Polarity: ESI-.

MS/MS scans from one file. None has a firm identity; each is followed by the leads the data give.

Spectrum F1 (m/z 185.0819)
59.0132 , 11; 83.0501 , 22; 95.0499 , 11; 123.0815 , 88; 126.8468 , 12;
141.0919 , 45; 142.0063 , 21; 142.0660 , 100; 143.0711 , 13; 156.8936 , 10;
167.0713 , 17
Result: Precursor loses H2O to 167.0713, CO2 to 141.0919. Fragment formulas: 141.0919 C8H13O2-, 123.0815 C8H11O-. Ion C9H13O4-, likely [M-H]- of C9H14O4; structure open.

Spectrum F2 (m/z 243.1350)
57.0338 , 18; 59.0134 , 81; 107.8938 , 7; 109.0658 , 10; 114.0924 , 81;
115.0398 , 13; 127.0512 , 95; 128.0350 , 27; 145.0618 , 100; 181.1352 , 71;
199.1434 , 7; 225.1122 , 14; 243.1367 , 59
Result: Precursor loses C5H7NO3 to 114.0924. Formula candidates: C11H19N2O4- (69% of fragment height). Top candidate: [M-H]- of C11H20N2O4. If C11H19N2O4-: main product ions: 145.0618 C5H9N2O3-, 127.0512 C5H7N2O2-, 114.0924 C6H12NO-, 59.0134 C2H3O2-. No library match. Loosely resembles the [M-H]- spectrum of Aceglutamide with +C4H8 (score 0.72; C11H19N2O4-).

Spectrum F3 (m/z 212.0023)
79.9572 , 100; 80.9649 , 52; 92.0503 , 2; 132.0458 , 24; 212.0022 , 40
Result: Precursor loses SO3 to 132.0458. Main product ions: 132.0458 C8H6NO-, 80.9649 HO3S-. Tentatively Indoxyl sulfate, O=S(=O)(O)Oc1c[nH]c2ccccc12 (C8H7NO4S, [M-H]-).
Possible structures for C8H7NO4S [M-H]- (probability): Indoxyl sulfate, O=S(=O)(O)Oc1c[nH]c2ccccc12 (64%); O=S(=O)(O)Oc1ccc2[nH]ccc2c1 (in silico) (3%); other (33%)
